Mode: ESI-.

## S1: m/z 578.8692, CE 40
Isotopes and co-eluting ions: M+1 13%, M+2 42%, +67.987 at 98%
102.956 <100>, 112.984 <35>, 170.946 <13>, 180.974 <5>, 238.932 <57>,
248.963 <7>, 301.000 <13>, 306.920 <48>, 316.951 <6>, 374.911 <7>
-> Reads as inorganic or metal-containing ion. Eluted at 664 s.

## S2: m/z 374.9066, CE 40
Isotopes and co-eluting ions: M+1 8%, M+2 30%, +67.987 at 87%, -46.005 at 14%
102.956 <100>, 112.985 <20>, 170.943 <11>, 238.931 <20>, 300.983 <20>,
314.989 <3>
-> Reads as salt cluster ion (C5H5O10ClNa5-). A better scan would help confirm this. Eluted at 663 s.

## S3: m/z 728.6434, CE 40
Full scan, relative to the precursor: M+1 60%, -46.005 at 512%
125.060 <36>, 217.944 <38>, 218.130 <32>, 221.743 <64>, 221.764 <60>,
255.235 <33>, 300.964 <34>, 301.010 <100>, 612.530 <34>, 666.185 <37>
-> Ion formula probably C43H86NO7-. A better scan would help confirm this. Some main peaks are unassigned, so the spectrum may be mixed. Eluted at 667 s.

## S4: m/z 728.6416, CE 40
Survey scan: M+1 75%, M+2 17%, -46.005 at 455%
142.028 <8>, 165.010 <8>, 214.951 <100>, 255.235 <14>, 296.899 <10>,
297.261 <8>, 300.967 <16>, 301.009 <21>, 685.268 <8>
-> Ion formula probably C43H86NO7-. Some main peaks are unassigned, so the spectrum may be mixed. Eluted at 668 s.

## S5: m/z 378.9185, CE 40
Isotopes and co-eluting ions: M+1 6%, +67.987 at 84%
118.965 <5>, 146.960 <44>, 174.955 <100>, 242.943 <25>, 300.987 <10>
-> Reads as inorganic or metal-containing ion. Eluted at 669 s.

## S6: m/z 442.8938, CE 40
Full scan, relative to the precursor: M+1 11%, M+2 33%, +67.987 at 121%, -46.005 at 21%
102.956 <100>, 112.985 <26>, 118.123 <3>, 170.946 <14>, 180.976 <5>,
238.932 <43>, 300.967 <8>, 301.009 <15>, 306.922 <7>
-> Reads as inorganic or metal-containing ion. Eluted at 664 s.

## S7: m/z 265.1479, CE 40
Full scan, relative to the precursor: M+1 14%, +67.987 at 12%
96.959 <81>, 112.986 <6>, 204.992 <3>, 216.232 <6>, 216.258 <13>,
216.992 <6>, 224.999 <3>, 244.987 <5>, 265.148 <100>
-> Formula candidates: C12H25O4S- (score 0.19, explains 32%). Eluted at 666 s.

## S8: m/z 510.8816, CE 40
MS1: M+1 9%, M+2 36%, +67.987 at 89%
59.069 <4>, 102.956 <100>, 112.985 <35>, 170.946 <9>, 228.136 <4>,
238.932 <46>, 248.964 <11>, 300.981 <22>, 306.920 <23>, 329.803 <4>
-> Reads as inorganic or metal-containing ion. Eluted at 662 s.

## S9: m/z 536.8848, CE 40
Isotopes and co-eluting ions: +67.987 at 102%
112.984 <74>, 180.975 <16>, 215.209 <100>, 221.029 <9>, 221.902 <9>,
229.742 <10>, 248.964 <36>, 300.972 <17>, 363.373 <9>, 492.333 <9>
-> Reads as inorganic or metal-containing ion. A better scan would help confirm this. Eluted at 667 s.

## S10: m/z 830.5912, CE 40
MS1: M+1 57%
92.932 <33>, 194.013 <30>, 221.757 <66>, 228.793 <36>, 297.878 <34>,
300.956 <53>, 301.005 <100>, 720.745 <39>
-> Ion formula probably C45H85NO10P-. Some main peaks are unassigned, so the spectrum may be mixed. Eluted at 664 s.

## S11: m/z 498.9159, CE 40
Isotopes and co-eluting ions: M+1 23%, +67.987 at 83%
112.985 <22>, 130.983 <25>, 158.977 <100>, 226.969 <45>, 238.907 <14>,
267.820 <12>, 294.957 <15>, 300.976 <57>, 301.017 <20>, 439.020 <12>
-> Reads as inorganic or metal-containing ion. Eluted at 662 s.

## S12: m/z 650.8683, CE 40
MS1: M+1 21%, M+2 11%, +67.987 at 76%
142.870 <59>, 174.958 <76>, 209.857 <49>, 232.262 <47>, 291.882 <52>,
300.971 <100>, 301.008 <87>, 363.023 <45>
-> Reads as inorganic or metal-containing ion. Eluted at 662 s.

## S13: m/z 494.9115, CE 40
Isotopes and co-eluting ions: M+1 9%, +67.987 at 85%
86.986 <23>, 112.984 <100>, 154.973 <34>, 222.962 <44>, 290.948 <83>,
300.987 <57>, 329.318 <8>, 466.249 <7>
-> Reads as inorganic or metal-containing ion. Eluted at 665 s.

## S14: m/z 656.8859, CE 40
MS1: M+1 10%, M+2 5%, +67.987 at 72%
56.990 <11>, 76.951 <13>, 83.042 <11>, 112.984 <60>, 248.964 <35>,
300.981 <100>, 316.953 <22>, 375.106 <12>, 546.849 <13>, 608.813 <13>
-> Reads as inorganic or metal-containing ion. Eluted at 668 s.

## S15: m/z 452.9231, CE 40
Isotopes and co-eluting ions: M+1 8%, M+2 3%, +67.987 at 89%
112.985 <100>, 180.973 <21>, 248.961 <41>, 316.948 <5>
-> Reads as inorganic or metal-containing ion. Eluted at 663 s.

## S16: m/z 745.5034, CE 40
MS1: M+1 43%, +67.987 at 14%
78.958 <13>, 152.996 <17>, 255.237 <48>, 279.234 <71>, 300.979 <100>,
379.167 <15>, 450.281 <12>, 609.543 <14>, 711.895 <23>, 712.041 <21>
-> The ion is C40H74O10P-. Some main peaks are unassigned, so the spectrum may be mixed. Eluted at 664 s.

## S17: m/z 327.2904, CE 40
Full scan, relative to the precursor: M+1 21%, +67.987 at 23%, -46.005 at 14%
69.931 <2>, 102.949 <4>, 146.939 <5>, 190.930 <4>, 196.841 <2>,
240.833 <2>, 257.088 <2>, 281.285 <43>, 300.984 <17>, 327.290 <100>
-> The ion is C20H39O3-. Eluted at 666 s.

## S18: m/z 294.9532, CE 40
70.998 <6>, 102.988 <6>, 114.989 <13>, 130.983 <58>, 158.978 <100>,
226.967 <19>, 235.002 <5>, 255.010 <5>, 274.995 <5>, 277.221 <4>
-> Reads as inorganic or metal-containing ion. The spectrum may be mixed. Eluted at 662 s.

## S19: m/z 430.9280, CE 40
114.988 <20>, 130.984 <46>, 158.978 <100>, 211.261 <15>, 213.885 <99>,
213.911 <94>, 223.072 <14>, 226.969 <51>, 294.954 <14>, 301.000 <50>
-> Reads as inorganic or metal-containing ion. The spectrum may be mixed. Eluted at 662 s.

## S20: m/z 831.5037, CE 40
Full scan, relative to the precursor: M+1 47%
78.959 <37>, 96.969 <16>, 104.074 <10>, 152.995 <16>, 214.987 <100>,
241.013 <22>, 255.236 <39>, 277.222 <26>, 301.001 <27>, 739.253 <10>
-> Ion formula probably C43H76O13P-. Some main peaks are unassigned, so the spectrum may be mixed. Eluted at 669 s.

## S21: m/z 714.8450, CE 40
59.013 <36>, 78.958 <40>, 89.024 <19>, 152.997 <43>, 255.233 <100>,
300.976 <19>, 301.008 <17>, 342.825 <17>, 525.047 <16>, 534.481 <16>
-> No annotation. The spectrum may be mixed. Eluted at 667 s.

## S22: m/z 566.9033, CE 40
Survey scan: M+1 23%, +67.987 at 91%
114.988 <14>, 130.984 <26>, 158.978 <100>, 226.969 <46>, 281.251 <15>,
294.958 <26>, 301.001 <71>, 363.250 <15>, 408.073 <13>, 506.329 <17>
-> Reads as inorganic or metal-containing ion. Eluted at 664 s.

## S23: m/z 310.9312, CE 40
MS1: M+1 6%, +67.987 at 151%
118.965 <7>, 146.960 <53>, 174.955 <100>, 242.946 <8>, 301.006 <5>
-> Reads as inorganic or metal-containing ion. Eluted at 665 s.

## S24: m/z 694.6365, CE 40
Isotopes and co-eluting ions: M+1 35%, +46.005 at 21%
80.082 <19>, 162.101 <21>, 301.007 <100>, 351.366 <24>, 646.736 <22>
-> Ion formula probably C43H84NO5-. Some main peaks are unassigned, so the spectrum may be mixed. Eluted at 663 s.

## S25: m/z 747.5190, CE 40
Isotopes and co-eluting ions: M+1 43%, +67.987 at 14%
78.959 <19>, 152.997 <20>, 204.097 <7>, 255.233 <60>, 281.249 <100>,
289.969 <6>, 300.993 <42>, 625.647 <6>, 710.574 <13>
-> The ion is C40H76O10P-. A better scan would help confirm this. Eluted at 667 s.

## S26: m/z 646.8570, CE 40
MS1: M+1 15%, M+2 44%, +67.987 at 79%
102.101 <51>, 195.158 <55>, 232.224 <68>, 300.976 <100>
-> Reads as inorganic or metal-containing ion. A better scan would help confirm this. Eluted at 663 s.

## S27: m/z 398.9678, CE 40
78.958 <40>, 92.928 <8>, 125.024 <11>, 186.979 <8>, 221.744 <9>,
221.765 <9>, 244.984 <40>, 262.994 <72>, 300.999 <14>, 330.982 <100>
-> Reads as inorganic or metal-containing ion. The spectrum may be mixed. Eluted at 663 s.

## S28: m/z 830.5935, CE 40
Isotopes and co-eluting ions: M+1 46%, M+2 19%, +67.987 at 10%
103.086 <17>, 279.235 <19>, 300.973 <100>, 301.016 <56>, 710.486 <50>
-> Ion formula probably C45H85NO10P-. A better scan would help confirm this. Eluted at 669 s.

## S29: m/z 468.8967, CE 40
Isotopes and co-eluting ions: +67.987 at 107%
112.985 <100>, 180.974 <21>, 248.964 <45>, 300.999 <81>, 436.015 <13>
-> Reads as inorganic or metal-containing ion. Eluted at 666 s.

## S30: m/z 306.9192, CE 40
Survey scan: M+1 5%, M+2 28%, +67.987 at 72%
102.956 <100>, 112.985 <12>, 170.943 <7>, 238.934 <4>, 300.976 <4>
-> Reads as inorganic or metal-containing ion. Eluted at 664 s.

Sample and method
Organism: Triticum aestivum
Acquired on: Thermo Q Exactive HF-X Orbitrap
Sample metadata: strain: Zhoumai 22; method: negative polarity, C18; material: grain; extract: 80% methanol; cultivar: ZM22; sample source: wheat grains
Study: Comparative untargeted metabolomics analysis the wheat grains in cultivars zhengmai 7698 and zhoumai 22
